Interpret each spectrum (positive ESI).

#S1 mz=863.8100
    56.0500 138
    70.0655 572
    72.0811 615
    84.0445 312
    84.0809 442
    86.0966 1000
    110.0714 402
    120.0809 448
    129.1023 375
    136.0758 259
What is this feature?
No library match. Formula: undetermined. Fragments with one fitting formula: 136.0758 C8H10NO+, 129.1023 C6H13N2O+, 120.0809 C8H10N+, 110.0714 C5H8N3+, 86.0966 C5H12N+, 84.0809 C5H10N+, 84.0445 C4H6NO+, 72.0811 C4H10N+, 70.0655 C4H8N+, 56.0500 C3H6N+. RT = 4.7 min

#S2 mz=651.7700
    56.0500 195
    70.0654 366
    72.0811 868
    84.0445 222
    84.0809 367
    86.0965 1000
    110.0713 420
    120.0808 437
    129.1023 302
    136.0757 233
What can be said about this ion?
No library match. Formula: undetermined. Fragments with one fitting formula: 136.0757 C8H10NO+, 129.1023 C6H13N2O+, 120.0808 C8H10N+, 110.0713 C5H8N3+, 86.0965 C5H12N+, 84.0809 C5H10N+, 84.0445 C4H6NO+, 72.0811 C4H10N+, 70.0654 C4H8N+, 56.0500 C3H6N+. RT = 4.7 min

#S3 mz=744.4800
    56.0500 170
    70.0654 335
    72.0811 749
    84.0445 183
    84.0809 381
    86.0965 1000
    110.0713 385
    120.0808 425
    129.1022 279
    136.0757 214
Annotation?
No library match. Formula candidates: C41H66N3O9+ (score 0.21, explains 93%). Fragments with one fitting formula: 136.0757 C8H10NO+, 129.1022 C6H13N2O+, 120.0808 C8H10N+, 110.0713 C5H8N3+, 86.0965 C5H12N+, 84.0809 C5H10N+, 84.0445 C4H6NO+, 72.0811 C4H10N+, 70.0654 C4H8N+, 56.0500 C3H6N+. RT = 4.7 min

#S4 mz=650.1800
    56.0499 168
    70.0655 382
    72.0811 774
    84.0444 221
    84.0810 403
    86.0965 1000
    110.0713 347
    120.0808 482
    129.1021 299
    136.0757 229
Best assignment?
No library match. Formula candidates: C32H32N3O10S+ (score 0.12, explains 100%). Fragments with one fitting formula: 136.0757 C8H10NO+, 129.1021 C6H13N2O+, 120.0808 C8H10N+, 110.0713 C5H8N3+, 86.0965 C5H12N+, 84.0810 C5H10N+, 84.0444 C4H6NO+, 72.0811 C4H10N+, 70.0655 C4H8N+, 56.0499 C3H6N+. RT = 4.7 min

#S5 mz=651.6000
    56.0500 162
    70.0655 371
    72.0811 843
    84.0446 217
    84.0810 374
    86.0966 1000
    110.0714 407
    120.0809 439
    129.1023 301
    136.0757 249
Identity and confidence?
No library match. Formula: undetermined. Fragments with one fitting formula: 136.0757 C8H10NO+, 129.1023 C6H13N2O+, 120.0809 C8H10N+, 110.0714 C5H8N3+, 86.0966 C5H12N+, 84.0810 C5H10N+, 84.0446 C4H6NO+, 72.0811 C4H10N+, 70.0655 C4H8N+, 56.0500 C3H6N+. RT = 4.7 min

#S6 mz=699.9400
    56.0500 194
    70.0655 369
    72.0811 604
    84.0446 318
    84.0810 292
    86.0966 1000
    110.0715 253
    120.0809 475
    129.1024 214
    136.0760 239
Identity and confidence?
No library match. Formula: undetermined. Fragments with one fitting formula: 136.0760 C8H10NO+, 129.1024 C6H13N2O+, 120.0809 C8H10N+, 110.0715 C5H8N3+, 86.0966 C5H12N+, 84.0810 C5H10N+, 84.0446 C4H6NO+, 72.0811 C4H10N+, 70.0655 C4H8N+, 56.0500 C3H6N+. RT = 4.8 min

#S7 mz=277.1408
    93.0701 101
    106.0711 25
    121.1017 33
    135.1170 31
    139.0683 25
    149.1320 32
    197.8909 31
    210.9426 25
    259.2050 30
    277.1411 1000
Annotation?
Likely formula C14H22O4 ([M+Na]+, ion C14H22NaO4+). This scan alone may not settle the call. RT = 4.8 min.
Peak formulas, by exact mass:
- m/z 93.0701 C7H9+ (loss of C7H13NaO4)
- m/z 121.1017 C9H13+ (loss of C5H9NaO4)
- m/z 135.1170 C10H15+ (loss of C4H7NaO4)
- m/z 149.1320 C11H17+ (loss of C3H5NaO4)
- m/z 277.1411 C14H22NaO4+ (precursor)

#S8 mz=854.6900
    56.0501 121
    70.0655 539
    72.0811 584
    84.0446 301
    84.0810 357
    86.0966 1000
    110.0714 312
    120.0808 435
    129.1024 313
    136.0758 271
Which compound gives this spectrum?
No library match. Formula: undetermined. Fragments with one fitting formula: 136.0758 C8H10NO+, 129.1024 C6H13N2O+, 120.0808 C8H10N+, 110.0714 C5H8N3+, 86.0966 C5H12N+, 84.0810 C5H10N+, 84.0446 C4H6NO+, 72.0811 C4H10N+, 70.0655 C4H8N+, 56.0501 C3H6N+. RT = 4.8 min

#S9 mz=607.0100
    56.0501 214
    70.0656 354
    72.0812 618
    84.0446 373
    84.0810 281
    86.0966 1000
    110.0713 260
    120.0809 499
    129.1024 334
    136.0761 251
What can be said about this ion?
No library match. Formula: undetermined. Fragments with one fitting formula: 136.0761 C8H10NO+, 129.1024 C6H13N2O+, 120.0809 C8H10N+, 110.0713 C5H8N3+, 86.0966 C5H12N+, 84.0810 C5H10N+, 84.0446 C4H6NO+, 72.0812 C4H10N+, 70.0656 C4H8N+, 56.0501 C3H6N+. RT = 4.8 min

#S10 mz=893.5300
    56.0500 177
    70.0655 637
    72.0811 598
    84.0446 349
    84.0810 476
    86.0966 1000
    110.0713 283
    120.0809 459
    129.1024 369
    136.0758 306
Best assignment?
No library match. Formula: undetermined. Fragments with one fitting formula: 136.0758 C8H10NO+, 129.1024 C6H13N2O+, 120.0809 C8H10N+, 110.0713 C5H8N3+, 86.0966 C5H12N+, 84.0810 C5H10N+, 84.0446 C4H6NO+, 72.0811 C4H10N+, 70.0655 C4H8N+, 56.0500 C3H6N+. RT = 4.9 min

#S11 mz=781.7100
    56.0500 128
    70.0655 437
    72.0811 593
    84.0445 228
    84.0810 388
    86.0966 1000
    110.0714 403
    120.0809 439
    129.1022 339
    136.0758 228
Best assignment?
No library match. Formula: undetermined. Fragments with one fitting formula: 136.0758 C8H10NO+, 129.1022 C6H13N2O+, 120.0809 C8H10N+, 110.0714 C5H8N3+, 86.0966 C5H12N+, 84.0810 C5H10N+, 84.0445 C4H6NO+, 72.0811 C4H10N+, 70.0655 C4H8N+, 56.0500 C3H6N+. RT = 5.0 min

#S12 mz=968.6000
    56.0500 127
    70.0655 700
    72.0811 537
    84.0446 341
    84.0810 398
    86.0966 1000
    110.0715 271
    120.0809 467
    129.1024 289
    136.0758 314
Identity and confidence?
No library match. Formula: undetermined. Fragments with one fitting formula: 136.0758 C8H10NO+, 129.1024 C6H13N2O+, 120.0809 C8H10N+, 110.0715 C5H8N3+, 86.0966 C5H12N+, 84.0810 C5H10N+, 84.0446 C4H6NO+, 72.0811 C4H10N+, 70.0655 C4H8N+, 56.0500 C3H6N+. RT = 5.0 min

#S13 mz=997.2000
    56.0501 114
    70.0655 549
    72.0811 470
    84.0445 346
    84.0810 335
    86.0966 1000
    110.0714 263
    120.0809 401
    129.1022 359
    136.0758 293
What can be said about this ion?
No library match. Formula: undetermined. Fragments with one fitting formula: 136.0758 C8H10NO+, 129.1022 C6H13N2O+, 120.0809 C8H10N+, 110.0714 C5H8N3+, 86.0966 C5H12N+, 84.0810 C5H10N+, 84.0445 C4H6NO+, 72.0811 C4H10N+, 70.0655 C4H8N+, 56.0501 C3H6N+. RT = 5.1 min

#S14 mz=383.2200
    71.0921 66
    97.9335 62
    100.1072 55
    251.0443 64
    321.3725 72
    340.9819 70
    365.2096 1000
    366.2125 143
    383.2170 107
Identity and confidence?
Best ion formula, uncertain: C22H32NaO4+. This scan alone may not settle the call. RT = 5.2 min.
Candidates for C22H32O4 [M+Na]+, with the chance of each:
- CCCCCC=CCC(O)c1ccc(C=CC(O)CCCC(=O)O)cc1 0.11
- none of these 0.89
Peak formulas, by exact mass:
- m/z 365.2096 C22H30NaO3+ (loss of H2O)
- m/z 383.2170 C22H32NaO4+ (precursor)

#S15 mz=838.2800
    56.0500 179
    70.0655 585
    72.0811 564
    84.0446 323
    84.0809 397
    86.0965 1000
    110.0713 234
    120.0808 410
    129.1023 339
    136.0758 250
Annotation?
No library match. Formula: undetermined. Fragments with one fitting formula: 136.0758 C8H10NO+, 129.1023 C6H13N2O+, 120.0808 C8H10N+, 110.0713 C5H8N3+, 86.0965 C5H12N+, 84.0809 C5H10N+, 84.0446 C4H6NO+, 72.0811 C4H10N+, 70.0655 C4H8N+, 56.0500 C3H6N+. RT = 5.3 min

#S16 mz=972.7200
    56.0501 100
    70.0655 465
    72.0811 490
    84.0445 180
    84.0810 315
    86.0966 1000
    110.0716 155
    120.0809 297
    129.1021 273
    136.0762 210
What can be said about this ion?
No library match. Formula: undetermined. Fragments with one fitting formula: 136.0762 C8H10NO+, 129.1021 C6H13N2O+, 120.0809 C8H10N+, 110.0716 C5H8N3+, 86.0966 C5H12N+, 84.0810 C5H10N+, 84.0445 C4H6NO+, 72.0811 C4H10N+, 70.0655 C4H8N+, 56.0501 C3H6N+. RT = 5.3 min

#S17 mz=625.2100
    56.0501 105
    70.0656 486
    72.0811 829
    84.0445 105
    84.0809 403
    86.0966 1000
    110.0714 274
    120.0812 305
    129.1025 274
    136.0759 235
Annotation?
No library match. Formula candidates: C25H33N6O13+ (score 0.22, explains 89%). Fragments with one fitting formula: 136.0759 C8H10NO+, 129.1025 C6H13N2O+, 120.0812 C8H10N+, 110.0714 C5H8N3+, 86.0966 C5H12N+, 84.0809 C5H10N+, 84.0445 C4H6NO+, 72.0811 C4H10N+, 70.0656 C4H8N+, 56.0501 C3H6N+. RT = 5.3 min

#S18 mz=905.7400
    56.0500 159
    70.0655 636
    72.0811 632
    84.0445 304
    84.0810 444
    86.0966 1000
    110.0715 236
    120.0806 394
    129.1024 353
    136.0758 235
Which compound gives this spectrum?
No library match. Formula: undetermined. Fragments with one fitting formula: 136.0758 C8H10NO+, 129.1024 C6H13N2O+, 120.0806 C8H10N+, 110.0715 C5H8N3+, 86.0966 C5H12N+, 84.0810 C5H10N+, 84.0445 C4H6NO+, 72.0811 C4H10N+, 70.0655 C4H8N+, 56.0500 C3H6N+. RT = 5.4 min

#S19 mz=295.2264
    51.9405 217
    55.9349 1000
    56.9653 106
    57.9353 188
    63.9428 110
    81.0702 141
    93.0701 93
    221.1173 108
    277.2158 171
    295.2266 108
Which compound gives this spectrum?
Ion formula C18H31O3+; adduct and structure open. Much of the strong signal is not assigned to this ion. RT = 5.5 min

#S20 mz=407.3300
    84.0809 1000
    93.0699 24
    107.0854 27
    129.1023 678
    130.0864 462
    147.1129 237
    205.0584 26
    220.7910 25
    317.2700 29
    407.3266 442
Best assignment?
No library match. Formula: undetermined. Fragments with one fitting formula: 147.1129 C6H15N2O2+, 130.0864 C6H12NO2+, 129.1023 C6H13N2O+, 84.0809 C5H10N+. RT = 5.5 min

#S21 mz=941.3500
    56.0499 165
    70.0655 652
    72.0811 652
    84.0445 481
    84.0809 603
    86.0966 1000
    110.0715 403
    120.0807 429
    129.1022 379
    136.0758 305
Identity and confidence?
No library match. Formula: undetermined. Fragments with one fitting formula: 136.0758 C8H10NO+, 129.1022 C6H13N2O+, 120.0807 C8H10N+, 110.0715 C5H8N3+, 86.0966 C5H12N+, 84.0809 C5H10N+, 84.0445 C4H6NO+, 72.0811 C4H10N+, 70.0655 C4H8N+, 56.0499 C3H6N+. RT = 5.6 min

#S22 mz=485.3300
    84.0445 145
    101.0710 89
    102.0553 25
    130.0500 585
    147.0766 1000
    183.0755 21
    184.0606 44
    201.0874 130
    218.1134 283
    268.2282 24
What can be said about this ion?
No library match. Formula: undetermined. Fragments with one fitting formula: 147.0766 C5H11N2O3+, 130.0500 C5H8NO3+, 101.0710 C4H9N2O+, 84.0445 C4H6NO+. RT = 5.7 min

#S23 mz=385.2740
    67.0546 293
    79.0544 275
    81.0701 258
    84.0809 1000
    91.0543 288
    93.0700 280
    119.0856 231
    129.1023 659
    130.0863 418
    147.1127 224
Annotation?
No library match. Formula: undetermined. Fragments with one fitting formula: 147.1127 C6H15N2O2+, 130.0863 C6H12NO2+, 129.1023 C6H13N2O+, 119.0856 C9H11+, 93.0700 C7H9+, 91.0543 C7H7+, 84.0809 C5H10N+, 81.0701 C6H9+, 79.0544 C6H7+, 67.0546 C5H7+. RT = 5.9 min

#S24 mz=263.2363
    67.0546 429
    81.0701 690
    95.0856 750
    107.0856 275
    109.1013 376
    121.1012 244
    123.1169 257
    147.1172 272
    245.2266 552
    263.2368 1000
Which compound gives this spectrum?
Ion formula C18H31O+; adduct and structure open. Likely class: Fatty Acyls. RT = 6.0 min.
Peak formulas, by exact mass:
- m/z 67.0546 C5H7+ (loss of C13H24O)
- m/z 81.0701 C6H9+ (loss of C12H22O)
- m/z 95.0856 C7H11+ (loss of C11H20O)
- m/z 107.0856 C8H11+ (loss of C10H20O)
- m/z 109.1013 C8H13+ (loss of C10H18O)
- m/z 121.1012 C9H13+ (loss of C9H18O)
- m/z 123.1169 C9H15+ (loss of C9H16O)
- m/z 147.1172 C11H15+ (loss of C7H16O)
- m/z 245.2266 C18H29+ (loss of H2O)
- m/z 263.2368 C18H31O+ (precursor)

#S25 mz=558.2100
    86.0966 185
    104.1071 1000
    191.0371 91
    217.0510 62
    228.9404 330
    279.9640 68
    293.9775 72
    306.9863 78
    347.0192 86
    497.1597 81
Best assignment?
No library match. Formula: undetermined. Fragments with one fitting formula: 104.1071 C5H14NO+, 86.0966 C5H12N+. RT = 6.0 min

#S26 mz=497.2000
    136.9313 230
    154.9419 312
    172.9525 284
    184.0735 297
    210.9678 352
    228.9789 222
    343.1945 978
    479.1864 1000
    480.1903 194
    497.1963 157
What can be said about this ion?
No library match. Formula: undetermined. RT = 6.0 min

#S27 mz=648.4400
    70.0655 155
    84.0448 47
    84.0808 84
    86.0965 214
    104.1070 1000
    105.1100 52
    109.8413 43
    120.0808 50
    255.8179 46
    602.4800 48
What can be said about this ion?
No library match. Formula candidates: C44H58NO3+ (score 0.16, explains 62%). Fragments with one fitting formula: 104.1070 C5H14NO+, 86.0965 C5H12N+, 84.0808 C5H10N+, 70.0655 C4H8N+. RT = 6.1 min

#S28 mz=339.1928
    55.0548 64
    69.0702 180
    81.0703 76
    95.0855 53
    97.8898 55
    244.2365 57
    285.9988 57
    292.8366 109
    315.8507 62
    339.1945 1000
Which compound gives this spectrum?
Best ion formula, uncertain: C20H28NaO3+. This scan alone may not settle the call. RT = 6.1 min

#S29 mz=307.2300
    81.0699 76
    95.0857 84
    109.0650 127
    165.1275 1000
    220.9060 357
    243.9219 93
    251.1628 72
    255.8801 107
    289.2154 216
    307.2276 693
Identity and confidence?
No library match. Formula: undetermined. Fragments with one fitting formula: 95.0857 C7H11+, 81.0699 C6H9+. RT = 6.1 min

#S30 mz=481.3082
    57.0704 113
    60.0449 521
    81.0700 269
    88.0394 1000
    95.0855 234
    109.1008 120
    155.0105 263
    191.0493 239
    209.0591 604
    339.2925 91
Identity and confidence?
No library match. Formula: undetermined. Fragments with one fitting formula: 109.1008 C8H13+, 95.0855 C7H11+, 88.0394 C3H6NO2+, 81.0700 C6H9+, 60.0449 C2H6NO+, 57.0704 C4H9+. RT = 6.2 min

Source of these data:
Species: Mus musculus
Acquired on: Q Exactive
Study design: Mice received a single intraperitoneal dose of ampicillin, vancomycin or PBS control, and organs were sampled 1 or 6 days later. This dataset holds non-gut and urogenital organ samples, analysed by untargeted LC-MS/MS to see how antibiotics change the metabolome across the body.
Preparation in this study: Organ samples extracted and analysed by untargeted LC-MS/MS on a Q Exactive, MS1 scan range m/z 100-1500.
Material: spleen
Sex: female
Data set: ABX 3D Mouse Plates 22-28
